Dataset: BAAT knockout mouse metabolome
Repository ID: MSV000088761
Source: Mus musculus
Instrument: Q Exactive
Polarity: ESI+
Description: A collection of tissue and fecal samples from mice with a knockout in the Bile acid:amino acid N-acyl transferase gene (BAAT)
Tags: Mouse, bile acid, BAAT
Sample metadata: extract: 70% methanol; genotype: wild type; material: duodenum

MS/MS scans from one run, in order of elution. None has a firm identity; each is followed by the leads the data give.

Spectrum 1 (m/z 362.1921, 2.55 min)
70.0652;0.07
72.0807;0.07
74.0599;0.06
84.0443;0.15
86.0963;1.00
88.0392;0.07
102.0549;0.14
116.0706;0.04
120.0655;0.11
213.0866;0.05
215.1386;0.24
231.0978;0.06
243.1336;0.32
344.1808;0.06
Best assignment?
[M+H]+ of C15H27N3O7; a weak lead is Ile-Glu-Thr, CCC(C)C(N)C(=O)NC(CCC(=O)O)C(=O)NC(C(=O)O)C(C)O or something close to it.
Annotated peaks: 70.0652: C4H8N+; 72.0807: C4H10N+; 74.0599: C3H8NO+; 84.0443: C4H6NO+; 86.0963: C5H12N+; 88.0392: C3H6NO2+; 102.0549: C4H8NO2+; 116.0706: C5H10NO2+; 120.0655: C4H10NO3+; 213.0866: C9H13N2O4+; 215.1386: C10H19N2O3+; 231.0978: C9H15N2O5+; 243.1336: C11H19N2O4+; 344.1808: C15H26N3O6+
Candidates for C15H27N3O7 [M+H]+, with the chance of each: Ile-Glu-Thr, CCC(C)C(N)C(=O)NC(CCC(=O)O)C(=O)NC(C(=O)O)C(C)O: 39%; Leu-Glu-Thr, CC(C)CC(N)C(=O)NC(CCC(=O)O)C(=O)NC(C(=O)O)C(C)O: 7%; something else: 54%

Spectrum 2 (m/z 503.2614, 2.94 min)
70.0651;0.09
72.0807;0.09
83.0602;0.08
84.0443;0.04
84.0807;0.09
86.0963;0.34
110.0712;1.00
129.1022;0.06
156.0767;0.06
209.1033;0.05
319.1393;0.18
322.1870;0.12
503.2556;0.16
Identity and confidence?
By mass alone: 156.0767 C6H10N3O2+, 129.1022 C6H13N2O+, 110.0712 C5H8N3+, 86.0963 C5H12N+, 84.0807 C5H10N+, 83.0602 C4H7N2+, 72.0807 C4H10N+, 70.0651 C4H8N+.

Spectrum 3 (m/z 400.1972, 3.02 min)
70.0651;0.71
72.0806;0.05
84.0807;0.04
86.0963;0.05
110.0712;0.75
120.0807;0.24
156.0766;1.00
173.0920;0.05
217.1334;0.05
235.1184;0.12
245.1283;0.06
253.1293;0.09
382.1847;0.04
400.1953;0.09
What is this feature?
[M+H]+ of C20H25N5O4; a weak lead is NC(Cc1ccccc1)C(=O)N1CCCC1C(=O)NC(Cc1cnc[nH]1)C(=O)O or something close to it.
Annotated peaks: 70.0651: C4H8N+; 72.0806: C4H10N+; 84.0807: C5H10N+; 86.0963: C5H12N+; 110.0712: C5H8N3+; 120.0807: C8H10N+; 156.0766: C6H10N3O2+; 173.0920: C7H13N2O3+; 217.1334: C13H17N2O+; 235.1184: C11H15N4O2+; 245.1283: C14H17N2O2+; 253.1293: C11H17N4O3+; 400.1953: precursor
Candidates for C20H25N5O4 [M+H]+, with the chance of each: NC(Cc1ccccc1)C(=O)N1CCCC1C(=O)NC(Cc1cnc[nH]1)C(=O)O: 61%; O=C(O)C(Cc1cnc[nH]1)NC(=O)C(Cc1ccccc1)NC(=O)C1CCCN1: 12%; something else: 27%

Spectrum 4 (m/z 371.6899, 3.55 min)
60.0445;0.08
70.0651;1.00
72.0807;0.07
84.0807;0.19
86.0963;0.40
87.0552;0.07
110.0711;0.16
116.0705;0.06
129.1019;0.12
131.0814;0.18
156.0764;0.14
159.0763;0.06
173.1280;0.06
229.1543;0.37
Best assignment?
By mass alone: 159.0763 C6H11N2O3+, 156.0764 C6H10N3O2+, 131.0814 C5H11N2O2+, 129.1019 C6H13N2O+, 116.0705 C5H10NO2+, 110.0711 C5H8N3+, 87.0552 C3H7N2O+, 86.0963 C5H12N+, 84.0807 C5H10N+, 72.0807 C4H10N+, 70.0651 C4H8N+, 60.0445 C2H6NO+.

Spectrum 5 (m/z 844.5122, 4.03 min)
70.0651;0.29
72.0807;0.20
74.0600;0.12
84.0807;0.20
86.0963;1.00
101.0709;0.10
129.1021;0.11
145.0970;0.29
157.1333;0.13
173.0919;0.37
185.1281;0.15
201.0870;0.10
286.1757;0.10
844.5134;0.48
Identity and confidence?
By mass alone: 173.0919 C7H13N2O3+, 157.1333 C8H17N2O+, 145.0970 C6H13N2O2+, 129.1021 C6H13N2O+, 101.0709 C4H9N2O+, 86.0963 C5H12N+, 84.0807 C5H10N+, 74.0600 C3H8NO+, 72.0807 C4H10N+, 70.0651 C4H8N+.

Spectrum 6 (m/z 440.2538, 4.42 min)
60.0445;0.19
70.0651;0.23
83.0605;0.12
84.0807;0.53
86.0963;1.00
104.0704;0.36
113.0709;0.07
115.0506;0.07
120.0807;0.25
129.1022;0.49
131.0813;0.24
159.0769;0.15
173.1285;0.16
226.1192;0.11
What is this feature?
Tentative composition C25H34N3O4+.
Annotated peaks: 60.0445: C2H6NO+; 70.0651: C4H8N+; 83.0605: C4H7N2+; 84.0807: C5H10N+; 86.0963: C5H12N+; 104.0704: C4H10NO2+; 113.0709: C5H9N2O+; 115.0506: C4H7N2O2+; 120.0807: C8H10N+; 129.1022: C6H13N2O+; 131.0813: C5H11N2O2+; 159.0769: C6H11N2O3+; 173.1285: C8H17N2O2+; 226.1192: C10H16N3O3+

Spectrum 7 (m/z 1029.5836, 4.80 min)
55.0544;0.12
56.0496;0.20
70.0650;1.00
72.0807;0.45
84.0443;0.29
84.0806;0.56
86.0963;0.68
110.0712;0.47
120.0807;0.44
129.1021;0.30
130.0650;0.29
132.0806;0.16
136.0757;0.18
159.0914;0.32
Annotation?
By mass alone: 159.0914 C10H11N2+, 136.0757 C8H10NO+, 132.0806 C9H10N+, 130.0650 C9H8N+, 129.1021 C6H13N2O+, 120.0807 C8H10N+, 110.0712 C5H8N3+, 86.0963 C5H12N+, 84.0806 C5H10N+, 84.0443 C4H6NO+, 72.0807 C4H10N+, 70.0650 C4H8N+, 56.0496 C3H6N+, 55.0544 C4H7+.

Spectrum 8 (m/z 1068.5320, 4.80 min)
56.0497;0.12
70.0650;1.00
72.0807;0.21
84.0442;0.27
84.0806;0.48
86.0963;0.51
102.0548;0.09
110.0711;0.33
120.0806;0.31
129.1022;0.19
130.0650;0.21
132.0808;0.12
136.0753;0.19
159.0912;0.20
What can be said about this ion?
Tentative composition C52H87NNaO16S2+. This ion alone may not settle the call.
Annotated peaks: 56.0497: C3H6N+; 70.0650: C4H8N+; 72.0807: C4H10N+; 84.0442: C4H6NO+; 84.0806: C5H10N+; 86.0963: C5H12N+; 102.0548: C4H8NO2+; 120.0806: C8H10N+; 130.0650: C9H8N+; 132.0808: C9H10N+; 136.0753: C8H10NO+

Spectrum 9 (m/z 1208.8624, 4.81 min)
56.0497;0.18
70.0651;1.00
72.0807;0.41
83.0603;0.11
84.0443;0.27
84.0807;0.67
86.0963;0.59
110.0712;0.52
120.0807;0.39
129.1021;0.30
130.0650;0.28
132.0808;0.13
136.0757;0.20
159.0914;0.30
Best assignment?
By mass alone: 159.0914 C10H11N2+, 136.0757 C8H10NO+, 132.0808 C9H10N+, 130.0650 C9H8N+, 129.1021 C6H13N2O+, 120.0807 C8H10N+, 110.0712 C5H8N3+, 86.0963 C5H12N+, 84.0807 C5H10N+, 84.0443 C4H6NO+, 83.0603 C4H7N2+, 72.0807 C4H10N+, 70.0651 C4H8N+, 56.0497 C3H6N+.

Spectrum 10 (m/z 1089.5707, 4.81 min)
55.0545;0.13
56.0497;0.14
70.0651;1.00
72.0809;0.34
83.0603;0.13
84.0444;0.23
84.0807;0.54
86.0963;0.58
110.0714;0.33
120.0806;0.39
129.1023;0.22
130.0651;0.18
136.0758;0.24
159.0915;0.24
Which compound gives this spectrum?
By mass alone: 159.0915 C10H11N2+, 136.0758 C8H10NO+, 130.0651 C9H8N+, 129.1023 C6H13N2O+, 120.0806 C8H10N+, 110.0714 C5H8N3+, 86.0963 C5H12N+, 84.0807 C5H10N+, 84.0444 C4H6NO+, 83.0603 C4H7N2+, 72.0809 C4H10N+, 70.0651 C4H8N+, 56.0497 C3H6N+, 55.0545 C4H7+.

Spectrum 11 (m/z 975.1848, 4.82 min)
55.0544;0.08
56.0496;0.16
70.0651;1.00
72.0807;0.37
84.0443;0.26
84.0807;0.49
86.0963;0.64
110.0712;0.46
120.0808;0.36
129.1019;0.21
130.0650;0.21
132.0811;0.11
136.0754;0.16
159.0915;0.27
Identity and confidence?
By mass alone: 159.0915 C10H11N2+, 136.0754 C8H10NO+, 132.0811 C9H10N+, 130.0650 C9H8N+, 129.1019 C6H13N2O+, 120.0808 C8H10N+, 110.0712 C5H8N3+, 86.0963 C5H12N+, 84.0807 C5H10N+, 84.0443 C4H6NO+, 72.0807 C4H10N+, 70.0651 C4H8N+, 56.0496 C3H6N+, 55.0544 C4H7+.

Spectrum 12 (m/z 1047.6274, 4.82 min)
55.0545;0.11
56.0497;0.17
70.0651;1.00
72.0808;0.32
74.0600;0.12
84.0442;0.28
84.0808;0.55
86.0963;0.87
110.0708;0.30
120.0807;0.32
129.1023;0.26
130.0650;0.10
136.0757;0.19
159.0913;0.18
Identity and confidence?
By mass alone: 159.0913 C10H11N2+, 136.0757 C8H10NO+, 130.0650 C9H8N+, 129.1023 C6H13N2O+, 120.0807 C8H10N+, 110.0708 C5H8N3+, 86.0963 C5H12N+, 84.0808 C5H10N+, 84.0442 C4H6NO+, 74.0600 C3H8NO+, 72.0808 C4H10N+, 70.0651 C4H8N+, 56.0497 C3H6N+, 55.0545 C4H7+.

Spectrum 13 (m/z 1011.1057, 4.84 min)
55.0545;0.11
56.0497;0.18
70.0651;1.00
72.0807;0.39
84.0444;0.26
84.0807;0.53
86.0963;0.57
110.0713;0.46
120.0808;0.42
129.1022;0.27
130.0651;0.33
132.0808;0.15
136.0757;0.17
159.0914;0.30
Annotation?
By mass alone: 159.0914 C10H11N2+, 136.0757 C8H10NO+, 132.0808 C9H10N+, 130.0651 C9H8N+, 129.1022 C6H13N2O+, 120.0808 C8H10N+, 110.0713 C5H8N3+, 86.0963 C5H12N+, 84.0807 C5H10N+, 84.0444 C4H6NO+, 72.0807 C4H10N+, 70.0651 C4H8N+, 56.0497 C3H6N+, 55.0545 C4H7+.

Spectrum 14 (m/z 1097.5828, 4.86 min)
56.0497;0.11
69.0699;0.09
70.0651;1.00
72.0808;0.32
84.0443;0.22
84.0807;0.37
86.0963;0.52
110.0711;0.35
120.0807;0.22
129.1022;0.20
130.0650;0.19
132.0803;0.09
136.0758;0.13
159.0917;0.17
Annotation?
By mass alone: 159.0917 C10H11N2+, 136.0758 C8H10NO+, 132.0803 C9H10N+, 130.0650 C9H8N+, 129.1022 C6H13N2O+, 120.0807 C8H10N+, 110.0711 C5H8N3+, 86.0963 C5H12N+, 84.0807 C5H10N+, 84.0443 C4H6NO+, 72.0808 C4H10N+, 70.0651 C4H8N+, 69.0699 C5H9+, 56.0497 C3H6N+.

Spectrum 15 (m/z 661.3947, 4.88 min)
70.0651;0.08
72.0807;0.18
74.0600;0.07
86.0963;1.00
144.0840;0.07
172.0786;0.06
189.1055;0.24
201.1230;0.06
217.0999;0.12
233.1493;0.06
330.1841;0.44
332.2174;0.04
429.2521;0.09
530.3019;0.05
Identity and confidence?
By mass alone: 86.0963 C5H12N+, 74.0600 C3H8NO+, 72.0807 C4H10N+, 70.0651 C4H8N+.

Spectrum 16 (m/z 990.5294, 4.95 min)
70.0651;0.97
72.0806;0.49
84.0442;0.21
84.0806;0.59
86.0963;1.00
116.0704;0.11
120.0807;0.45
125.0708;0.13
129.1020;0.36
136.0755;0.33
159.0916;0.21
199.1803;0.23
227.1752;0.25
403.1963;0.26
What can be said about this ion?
By mass alone: 159.0916 C10H11N2+, 136.0755 C8H10NO+, 129.1020 C6H13N2O+, 125.0708 C6H9N2O+, 120.0807 C8H10N+, 116.0704 C5H10NO2+, 86.0963 C5H12N+, 84.0806 C5H10N+, 84.0442 C4H6NO+, 72.0806 C4H10N+, 70.0651 C4H8N+.

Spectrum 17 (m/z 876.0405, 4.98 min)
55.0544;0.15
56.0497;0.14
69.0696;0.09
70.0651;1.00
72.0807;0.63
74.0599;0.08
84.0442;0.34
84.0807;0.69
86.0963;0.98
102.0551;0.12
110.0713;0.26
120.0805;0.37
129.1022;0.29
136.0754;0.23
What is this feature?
By mass alone: 136.0754 C8H10NO+, 129.1022 C6H13N2O+, 120.0805 C8H10N+, 110.0713 C5H8N3+, 102.0551 C4H8NO2+, 86.0963 C5H12N+, 84.0807 C5H10N+, 84.0442 C4H6NO+, 74.0599 C3H8NO+, 72.0807 C4H10N+, 70.0651 C4H8N+, 69.0696 C5H9+, 56.0497 C3H6N+, 55.0544 C4H7+.

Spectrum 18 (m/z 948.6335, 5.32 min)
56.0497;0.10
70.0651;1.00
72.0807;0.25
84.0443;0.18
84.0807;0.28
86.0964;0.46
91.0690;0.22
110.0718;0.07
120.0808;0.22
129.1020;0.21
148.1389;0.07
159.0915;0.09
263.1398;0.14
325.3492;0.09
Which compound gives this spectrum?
By mass alone: 159.0915 C10H11N2+, 129.1020 C6H13N2O+, 120.0808 C8H10N+, 86.0964 C5H12N+, 84.0807 C5H10N+, 84.0443 C4H6NO+, 72.0807 C4H10N+, 70.0651 C4H8N+, 56.0497 C3H6N+.

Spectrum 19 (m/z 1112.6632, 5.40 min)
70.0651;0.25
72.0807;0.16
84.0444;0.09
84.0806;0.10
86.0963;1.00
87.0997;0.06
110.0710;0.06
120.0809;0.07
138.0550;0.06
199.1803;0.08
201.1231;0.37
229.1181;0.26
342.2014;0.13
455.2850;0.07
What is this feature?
By mass alone: 138.0550 C7H8NO2+, 120.0809 C8H10N+, 110.0710 C5H8N3+, 86.0963 C5H12N+, 84.0806 C5H10N+, 84.0444 C4H6NO+, 72.0807 C4H10N+, 70.0651 C4H8N+.

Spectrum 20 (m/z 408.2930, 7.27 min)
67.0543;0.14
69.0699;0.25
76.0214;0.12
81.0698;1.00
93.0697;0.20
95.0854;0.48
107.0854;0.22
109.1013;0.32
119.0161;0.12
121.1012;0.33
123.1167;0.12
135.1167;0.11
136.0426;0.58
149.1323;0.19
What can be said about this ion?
Ion C24H42NO2S+, likely [M+H]+ of C24H41NO2S; structure open. A better scan would help confirm this.
Annotated peaks: 67.0543: C5H7+; 69.0699: C5H9+; 76.0214: C2H6NS+; 81.0698: C6H9+; 93.0697: C7H9+; 95.0854: C7H11+; 107.0854: C8H11+; 109.1013: C8H13+; 119.0161: C4H7O2S+; 121.1012: C9H13+; 123.1167: C9H15+; 135.1167: C10H15+; 136.0426: C4H10NO2S+; 149.1323: C11H17+
Candidates for C24H41NO2S [M+H]+, with the chance of each: COC(=O)C(N)CSCC=C(C)CCC=C(C)CCC=C(C)CCC=C(C)C: 28%; COC(=O)C(CS)NCC=C(C)CCC=C(C)CCC=C(C)CCC=C(C)C: 3%; COC(=O)C(N)CSC(C=C(C)CCC=C(C)C)CC=C(C)CCC=C(C)C: 3%; something else: 66%

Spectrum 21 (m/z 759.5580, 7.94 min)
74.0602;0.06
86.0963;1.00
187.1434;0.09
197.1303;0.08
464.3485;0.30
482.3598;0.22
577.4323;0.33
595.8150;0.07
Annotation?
By mass alone: 86.0963 C5H12N+, 74.0602 C3H8NO+.

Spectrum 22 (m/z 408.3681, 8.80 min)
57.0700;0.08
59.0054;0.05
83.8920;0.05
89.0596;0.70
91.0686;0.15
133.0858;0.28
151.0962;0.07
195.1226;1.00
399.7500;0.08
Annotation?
Ion C22H50NO5+, likely [M+NH4]+ of C22H46O5; structure open.
Annotated peaks: 57.0700: C4H9+; 151.0962: C6H15O4+; 195.1226: C8H19O5+
Candidates for C22H46O5 [M+NH4]+, with the chance of each: 2-[2-[2-(2-tetradecoxyethoxy)ethoxy]ethoxy]ethanol, CCCCCCCCCCCCCCOCCOCCOCCOCCO: 30%; CCCCCCCCCCCCC(C)OCCOCCOCCOCCO (in silico): 3%; something else: 67%
